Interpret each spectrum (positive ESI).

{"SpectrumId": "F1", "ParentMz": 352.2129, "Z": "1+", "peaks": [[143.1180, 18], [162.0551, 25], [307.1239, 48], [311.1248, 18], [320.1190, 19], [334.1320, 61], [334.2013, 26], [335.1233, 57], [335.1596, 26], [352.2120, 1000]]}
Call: Precursor loses H2O to 334.2013. Small ions: 143.1180 C7H15N2O+. No formula scored well. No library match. Retention time: 167 s.

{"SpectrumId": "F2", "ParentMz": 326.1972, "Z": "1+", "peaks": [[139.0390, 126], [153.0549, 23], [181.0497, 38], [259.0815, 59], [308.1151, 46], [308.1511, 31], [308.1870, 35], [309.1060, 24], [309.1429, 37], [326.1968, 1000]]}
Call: Tentative composition C17H28NO5+. Retention time: 147 s.
Fragment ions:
139.0390 = C7H7O3+
153.0549 = C8H9O3+
181.0497 = C9H9O4+
308.1870 = C17H26NO4+ (H2O lost)
326.1968 = C17H28NO5+ precursor

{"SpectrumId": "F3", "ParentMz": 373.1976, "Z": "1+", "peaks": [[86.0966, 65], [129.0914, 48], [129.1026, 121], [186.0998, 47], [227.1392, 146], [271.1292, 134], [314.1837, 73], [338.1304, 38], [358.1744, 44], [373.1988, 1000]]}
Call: Precursor loses C6H10O4 to 227.1392. Small ions: 129.1026 C6H13N2O+, 129.0914 C7H13O2+, 86.0966 C5H12N+. Often a marker: 86.0966 (leucine or isoleucine immonium); isomers are possible. Candidate ion formulas, none certain: C17H29N2O7+, score 0.39. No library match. Retention time: 170 s.

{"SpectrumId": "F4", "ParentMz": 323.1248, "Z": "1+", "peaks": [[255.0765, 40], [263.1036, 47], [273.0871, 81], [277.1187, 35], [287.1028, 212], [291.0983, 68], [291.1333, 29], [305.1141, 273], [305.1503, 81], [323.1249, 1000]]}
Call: Likely formula C15H18N2O6 ([M+H]+, ion C15H19N2O6+). Retention time: 151 s.
Fragment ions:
255.0765 = C14H11N2O3+ (CH8O3 lost)
263.1036 = C13H15N2O4+ (C2H4O2 lost)
273.0871 = C14H13N2O4+ (CH6O2 lost)
277.1187 = C14H17N2O4+ (CH2O2 lost)
287.1028 = C15H15N2O4+ (2 H2O lost)
291.0983 = C14H15N2O5+ (CH4O lost)
305.1141 = C15H17N2O5+ (H2O lost)
323.1249 = C15H19N2O6+ precursor

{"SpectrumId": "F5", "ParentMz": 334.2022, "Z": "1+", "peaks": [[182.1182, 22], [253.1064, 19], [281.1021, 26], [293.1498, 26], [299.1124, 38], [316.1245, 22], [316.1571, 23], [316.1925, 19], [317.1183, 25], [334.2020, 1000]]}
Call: Precursor loses H2O to 316.1925. No formula scored well. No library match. Retention time: 184 s.

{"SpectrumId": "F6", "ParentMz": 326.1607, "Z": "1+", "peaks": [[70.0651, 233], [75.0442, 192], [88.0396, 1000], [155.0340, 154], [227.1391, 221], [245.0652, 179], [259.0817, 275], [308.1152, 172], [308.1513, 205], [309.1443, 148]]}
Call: Candidate ion formulas, none certain: C16H24NO6+, score 0.73. Top candidate: [M+H]+ of C16H23NO6. If C16H24NO6+: main product ions: 155.0340 C7H7O4+, 88.0396 C3H6NO2+, 75.0442 C3H7O2+, 70.0651 C4H8N+. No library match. Retention time: 157 s.

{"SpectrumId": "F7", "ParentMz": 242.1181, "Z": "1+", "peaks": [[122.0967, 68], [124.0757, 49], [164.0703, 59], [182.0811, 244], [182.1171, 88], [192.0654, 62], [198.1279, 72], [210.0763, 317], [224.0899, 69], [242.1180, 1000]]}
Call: Precursor loses CO2 to 198.1279, C6H6 to 164.0703. Small ions: 124.0757 C7H10NO+, 122.0967 C8H12N+. No formula scored well. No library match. Retention time: 204 s.

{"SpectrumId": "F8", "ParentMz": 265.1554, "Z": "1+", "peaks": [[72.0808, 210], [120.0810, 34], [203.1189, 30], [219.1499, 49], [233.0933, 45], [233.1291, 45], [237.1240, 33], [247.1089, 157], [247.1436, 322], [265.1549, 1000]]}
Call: Likely formula C14H20N2O3 ([M+H]+, ion C14H21N2O3+). Class: Carboxylic acids and derivatives. Retention time: 165 s.
Fragment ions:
72.0808 = C4H10N+
120.0810 = C8H10N+
203.1189 = C12H15N2O+ (C2H6O2 lost)
219.1499 = C13H19N2O+ (CH2O2 lost)
233.1291 = C13H17N2O2+ (CH4O lost)
237.1240 = C12H17N2O3+ (C2H4 lost)
247.1436 = C14H19N2O2+ (H2O lost)
265.1549 = C14H21N2O3+ precursor

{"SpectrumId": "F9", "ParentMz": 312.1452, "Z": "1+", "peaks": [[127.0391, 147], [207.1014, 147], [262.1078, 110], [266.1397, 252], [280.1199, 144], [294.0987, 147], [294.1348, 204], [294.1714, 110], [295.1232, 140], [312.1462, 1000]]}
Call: Likely formula C15H21NO6 ([M+H]+, ion C15H22NO6+). Retention time: 195 s.
Fragment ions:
127.0391 = C6H7O3+
207.1014 = C12H15O3+
262.1078 = C14H16NO4+ (CH6O2 lost)
266.1397 = C14H20NO4+ (CH2O2 lost)
294.1348 = C15H20NO5+ (H2O lost)
312.1462 = C15H22NO6+ precursor
Possible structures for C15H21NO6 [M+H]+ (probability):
Domoic acid, CC(=CC=CC(C)C(=O)O)C1CNC(C(=O)O)C1CC(=O)O (21%)
something else (79%)

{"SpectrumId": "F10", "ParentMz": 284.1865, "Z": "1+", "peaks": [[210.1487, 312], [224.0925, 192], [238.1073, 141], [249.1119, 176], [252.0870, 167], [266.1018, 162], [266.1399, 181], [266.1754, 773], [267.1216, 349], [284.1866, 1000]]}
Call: Composition C15H26NO4+; not identified further. Retention time: 222 s.

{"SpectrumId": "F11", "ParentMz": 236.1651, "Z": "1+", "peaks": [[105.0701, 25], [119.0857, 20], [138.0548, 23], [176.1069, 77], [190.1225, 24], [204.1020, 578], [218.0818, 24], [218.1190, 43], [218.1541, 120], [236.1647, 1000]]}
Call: Tentative composition C14H22NO2+. Retention time: 203 s.

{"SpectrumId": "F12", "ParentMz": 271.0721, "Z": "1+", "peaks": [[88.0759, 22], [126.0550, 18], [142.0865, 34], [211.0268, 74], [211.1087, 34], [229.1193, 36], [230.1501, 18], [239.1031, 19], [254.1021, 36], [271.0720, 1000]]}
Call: Small ions: 88.0759 C4H10NO+. No formula scored well. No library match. Retention time: 151 s.

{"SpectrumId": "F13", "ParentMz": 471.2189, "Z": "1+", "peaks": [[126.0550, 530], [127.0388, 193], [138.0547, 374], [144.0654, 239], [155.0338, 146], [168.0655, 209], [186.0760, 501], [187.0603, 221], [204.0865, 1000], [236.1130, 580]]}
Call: Tentative composition C18H35N2O12+. Retention time: 163 s.
Fragment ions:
126.0550 = C6H8NO2+
127.0388 = C6H7O3+
138.0547 = C7H8NO2+
144.0654 = C6H10NO3+
155.0338 = C7H7O4+
168.0655 = C8H10NO3+
186.0760 = C8H12NO4+
187.0603 = C8H11O5+
204.0865 = C8H14NO5+
236.1130 = C9H18NO6+

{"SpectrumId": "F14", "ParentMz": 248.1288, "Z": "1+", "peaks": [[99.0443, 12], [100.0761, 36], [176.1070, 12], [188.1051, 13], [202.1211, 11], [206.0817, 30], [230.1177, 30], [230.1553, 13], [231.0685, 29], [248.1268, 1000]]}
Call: Precursor loses H2O to 230.1177, C3H6 to 206.0817. Candidate ion formulas, none certain: C14H18NO3+, score 0.77. Top candidate: [M+H]+ of C14H17NO3. If C14H18NO3+: peaks explained: 230.1177 C14H16NO2+, 206.0817 C11H12NO3+, 176.1070 C11H14NO+, 100.0761 C5H10NO+, 99.0443 C5H7O2+. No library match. Retention time: 178 s.

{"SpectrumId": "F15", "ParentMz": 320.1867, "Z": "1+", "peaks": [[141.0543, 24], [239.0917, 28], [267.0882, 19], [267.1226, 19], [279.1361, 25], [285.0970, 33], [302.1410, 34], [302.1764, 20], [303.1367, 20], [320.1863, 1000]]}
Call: Tentative composition C18H26NO4+. Retention time: 189 s.
Fragment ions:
141.0543 = C7H9O3+
302.1764 = C18H24NO3+ (H2O lost)
320.1863 = C18H26NO4+ precursor

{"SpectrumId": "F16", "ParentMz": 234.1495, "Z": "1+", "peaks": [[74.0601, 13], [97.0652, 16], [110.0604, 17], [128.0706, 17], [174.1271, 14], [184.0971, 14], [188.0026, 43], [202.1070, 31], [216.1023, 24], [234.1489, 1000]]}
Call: Tentative composition C14H20NO2+. Retention time: 166 s.
Fragment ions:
74.0601 = C3H8NO+
97.0652 = C6H9O+
110.0604 = C6H8NO+
128.0706 = C6H10NO2+
174.1271 = C12H16N+ (C2H4O2 lost)
234.1489 = C14H20NO2+ precursor

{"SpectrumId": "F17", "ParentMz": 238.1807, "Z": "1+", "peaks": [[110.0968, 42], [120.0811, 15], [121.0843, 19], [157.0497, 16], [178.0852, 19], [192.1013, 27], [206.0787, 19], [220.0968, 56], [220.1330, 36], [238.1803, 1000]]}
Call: Tentative composition C14H24NO2+. This spectrum alone may not be enough to confirm it. Retention time: 160 s.

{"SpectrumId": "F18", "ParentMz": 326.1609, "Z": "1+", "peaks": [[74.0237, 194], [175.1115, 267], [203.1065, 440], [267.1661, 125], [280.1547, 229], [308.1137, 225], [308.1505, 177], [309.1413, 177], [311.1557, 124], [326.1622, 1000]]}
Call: Precursor loses H2O to 308.1505, CH2O2 to 280.1547. Candidate ion formulas, none certain: C16H24NO6+, score 0.88. Top candidate: [M+H]+ of C16H23NO6. If C16H24NO6+: assigned ions: 308.1505 C16H22NO5+, 280.1547 C15H22NO4+, 203.1065 C13H15O2+, 175.1115 C12H15O+, 74.0237 C2H4NO2+. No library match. Retention time: 185 s.

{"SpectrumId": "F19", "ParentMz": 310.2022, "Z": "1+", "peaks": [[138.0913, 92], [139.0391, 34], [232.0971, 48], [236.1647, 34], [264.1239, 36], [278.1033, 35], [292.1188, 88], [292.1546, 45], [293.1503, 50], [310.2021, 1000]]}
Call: Tentative composition C17H28NO4+. A better scan would help confirm this. Retention time: 221 s.

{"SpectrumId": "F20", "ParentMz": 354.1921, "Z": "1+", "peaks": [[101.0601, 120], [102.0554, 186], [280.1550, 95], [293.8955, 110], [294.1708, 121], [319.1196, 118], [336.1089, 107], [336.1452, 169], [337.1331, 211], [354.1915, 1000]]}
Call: Tentative composition C18H28NO6+. This spectrum alone may not be enough to confirm it. Retention time: 207 s.

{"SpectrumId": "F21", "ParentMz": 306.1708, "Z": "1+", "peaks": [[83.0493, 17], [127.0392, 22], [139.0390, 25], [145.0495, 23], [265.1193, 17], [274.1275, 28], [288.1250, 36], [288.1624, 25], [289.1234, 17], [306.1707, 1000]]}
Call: Small ions: 139.0390 C7H7O3+, 127.0392 C6H7O3+, 83.0493 C5H7O+. No formula scored well. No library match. Retention time: 172 s.

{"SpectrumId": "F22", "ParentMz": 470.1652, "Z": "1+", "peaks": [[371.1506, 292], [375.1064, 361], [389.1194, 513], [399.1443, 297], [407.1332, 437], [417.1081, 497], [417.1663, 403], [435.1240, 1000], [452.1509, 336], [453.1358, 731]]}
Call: No formula scored well. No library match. Retention time: 206 s.

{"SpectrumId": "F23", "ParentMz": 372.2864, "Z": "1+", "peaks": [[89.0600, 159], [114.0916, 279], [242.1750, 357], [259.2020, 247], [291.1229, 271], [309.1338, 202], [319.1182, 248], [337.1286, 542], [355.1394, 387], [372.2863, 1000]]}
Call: Likely formula C19H37N3O4 ([M+H]+, ion C19H38N3O4+). Retention time: 217 s.

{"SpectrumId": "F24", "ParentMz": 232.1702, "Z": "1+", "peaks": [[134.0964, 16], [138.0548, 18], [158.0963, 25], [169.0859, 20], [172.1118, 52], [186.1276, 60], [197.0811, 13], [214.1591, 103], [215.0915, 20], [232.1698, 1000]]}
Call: Likely formula C15H21NO ([M+H]+, ion C15H22NO+). Retention time: 179 s.
Fragment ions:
134.0964 = C9H12N+ (C6H10O lost)
158.0963 = C11H12N+ (C4H10O lost)
172.1118 = C12H14N+ (C3H8O lost)
186.1276 = C13H16N+ (C2H6O lost)
214.1591 = C15H20N+ (H2O lost)
232.1698 = C15H22NO+ precursor

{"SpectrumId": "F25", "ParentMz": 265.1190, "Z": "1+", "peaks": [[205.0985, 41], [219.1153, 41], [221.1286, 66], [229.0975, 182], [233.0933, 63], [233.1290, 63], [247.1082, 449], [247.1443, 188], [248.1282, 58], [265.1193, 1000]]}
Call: Tentative composition C13H17N2O4+. Retention time: 151 s.
Fragment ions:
221.1286 = C12H17N2O2+ (CO2 lost)
229.0975 = C13H13N2O2+ (2 H2O lost)
233.0933 = C12H13N2O3+ (CH4O lost)
247.1082 = C13H15N2O3+ (H2O lost)
265.1193 = C13H17N2O4+ precursor

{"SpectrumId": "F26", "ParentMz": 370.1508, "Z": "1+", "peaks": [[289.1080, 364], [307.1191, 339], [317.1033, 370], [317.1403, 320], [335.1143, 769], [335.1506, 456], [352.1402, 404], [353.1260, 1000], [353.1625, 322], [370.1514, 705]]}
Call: Composition C17H24NO8+; not identified further. Retention time: 211 s.
Fragment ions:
289.1080 = C16H17O5+ (CH7NO3 lost)
307.1191 = C16H19O6+ (CH5NO2 lost)
317.1033 = C17H17O6+ (2 H2O + NH3 lost)
335.1143 = C17H19O7+ (H2O + NH3 lost)
352.1402 = C17H22NO7+ (H2O lost)
370.1514 = C17H24NO8+ precursor

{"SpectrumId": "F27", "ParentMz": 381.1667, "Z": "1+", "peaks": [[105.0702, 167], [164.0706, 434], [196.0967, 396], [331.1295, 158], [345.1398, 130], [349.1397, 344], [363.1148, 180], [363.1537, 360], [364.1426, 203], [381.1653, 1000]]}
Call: Likely formula C18H24N2O7 ([M+H]+, ion C18H25N2O7+). Retention time: 198 s.
Fragment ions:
105.0702 = C8H9+
164.0706 = C9H10NO2+
196.0967 = C10H14NO3+
331.1295 = C17H19N2O5+ (CH6O2 lost)
349.1397 = C17H21N2O6+ (CH4O lost)
363.1537 = C18H23N2O6+ (H2O lost)
381.1653 = C18H25N2O7+ precursor

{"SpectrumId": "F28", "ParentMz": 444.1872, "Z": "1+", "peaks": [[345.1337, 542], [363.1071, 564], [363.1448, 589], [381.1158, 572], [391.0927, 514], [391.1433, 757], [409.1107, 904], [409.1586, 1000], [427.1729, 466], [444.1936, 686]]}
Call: No formula scored well. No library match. Retention time: 208 s.

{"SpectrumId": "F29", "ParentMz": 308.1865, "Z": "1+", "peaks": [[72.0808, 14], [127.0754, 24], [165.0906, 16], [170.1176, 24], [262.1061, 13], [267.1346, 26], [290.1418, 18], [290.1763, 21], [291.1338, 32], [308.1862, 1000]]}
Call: Tentative composition C17H26NO4+. Retention time: 167 s.
Fragment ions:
72.0808 = C4H10N+
127.0754 = C7H11O2+
165.0906 = C10H13O2+
170.1176 = C9H16NO2+
290.1763 = C17H24NO3+ (H2O lost)
308.1862 = C17H26NO4+ precursor

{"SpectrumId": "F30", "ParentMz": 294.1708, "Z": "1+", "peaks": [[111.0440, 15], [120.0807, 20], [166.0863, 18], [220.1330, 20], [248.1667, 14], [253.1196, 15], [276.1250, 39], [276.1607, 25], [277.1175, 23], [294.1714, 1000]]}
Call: Tentative composition C16H24NO4+. Retention time: 155 s.
Fragment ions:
111.0440 = C6H7O2+
120.0807 = C8H10N+
166.0863 = C9H12NO2+
220.1330 = C13H18NO2+ (C3H6O2 lost)
276.1607 = C16H22NO3+ (H2O lost)
294.1714 = C16H24NO4+ precursor

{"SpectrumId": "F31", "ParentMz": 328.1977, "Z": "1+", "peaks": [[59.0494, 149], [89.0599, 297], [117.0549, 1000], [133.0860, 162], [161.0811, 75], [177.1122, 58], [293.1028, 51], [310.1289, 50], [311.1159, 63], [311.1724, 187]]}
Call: Likely COC(=O)COCCOCCOCCOCCOCCO (C13H26O8, [M+NH4]+). Class: Carboxylic acids and derivatives. Retention time: 207 s.
Fragment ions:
59.0494 = C3H7O+
89.0599 = C4H9O2+ (*CCOCCO)
117.0549 = C5H9O3+
133.0860 = C6H13O3+ (*CCOCCOCCO)
161.0811 = C7H13O4+
177.1122 = C8H17O4+ (*CCOCCOCCOCCO)
Possible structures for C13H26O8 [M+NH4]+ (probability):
COC(=O)COCCOCCOCCOCCOCCO (71%)
something else (29%)

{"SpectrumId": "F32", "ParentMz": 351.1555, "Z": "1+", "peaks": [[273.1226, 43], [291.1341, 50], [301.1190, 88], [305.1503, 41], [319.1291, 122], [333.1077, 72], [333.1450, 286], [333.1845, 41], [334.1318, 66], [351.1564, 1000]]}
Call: Tentative composition C17H23N2O6+. Retention time: 164 s.
Fragment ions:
273.1226 = C15H17N2O3+ (C2H6O3 lost)
291.1341 = C15H19N2O4+ (C2H4O2 lost)
301.1190 = C16H17N2O4+ (CH6O2 lost)
305.1503 = C16H21N2O4+ (CH2O2 lost)
319.1291 = C16H19N2O5+ (CH4O lost)
333.1450 = C17H21N2O5+ (H2O lost)
351.1564 = C17H23N2O6+ precursor

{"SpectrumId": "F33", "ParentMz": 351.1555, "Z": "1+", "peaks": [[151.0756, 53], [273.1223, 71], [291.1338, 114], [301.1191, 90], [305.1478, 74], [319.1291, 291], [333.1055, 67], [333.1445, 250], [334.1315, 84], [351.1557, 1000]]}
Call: Tentative composition C17H23N2O6+. A better scan would help confirm this. Retention time: 204 s.
Fragment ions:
151.0756 = C9H11O2+
291.1338 = C15H19N2O4+ (C2H4O2 lost)
301.1191 = C16H17N2O4+ (CH6O2 lost)
319.1291 = C16H19N2O5+ (CH4O lost)
333.1445 = C17H21N2O5+ (H2O lost)
351.1557 = C17H23N2O6+ precursor

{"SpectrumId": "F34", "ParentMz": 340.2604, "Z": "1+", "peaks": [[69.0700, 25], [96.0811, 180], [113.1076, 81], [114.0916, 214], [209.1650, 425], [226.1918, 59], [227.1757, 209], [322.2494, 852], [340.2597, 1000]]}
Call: Likely O=C1CCCCCNC(=O)CCCCCNC(=O)CCCCCN1 (C18H33N3O3, [M+H]+). Class: Lactams. Retention time: 204 s.
Fragment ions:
96.0811 = C6H10N+
113.1076 = C6H13N2+
114.0916 = C6H12NO+
209.1650 = C12H21N2O+
226.1918 = C12H24N3O+
227.1757 = C12H23N2O2+
322.2494 = C18H32N3O2+ (H2O lost)
340.2597 = C18H34N3O3+ precursor
Possible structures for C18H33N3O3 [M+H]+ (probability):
O=C1CCCCCNC(=O)CCCCCNC(=O)CCCCCN1 (75%)
something else (25%)

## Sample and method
Listed for the study as a whole: environmental samples, Synechococcus
Instrument: Q Exactive
Sample metadata: material: marine DOM extract with 15 ug/mL algae extract added; method: positive mode, Q Exactive, MS2 DDA
Dataset: DOM LCMS Interlab Ring Trial - Lab 2
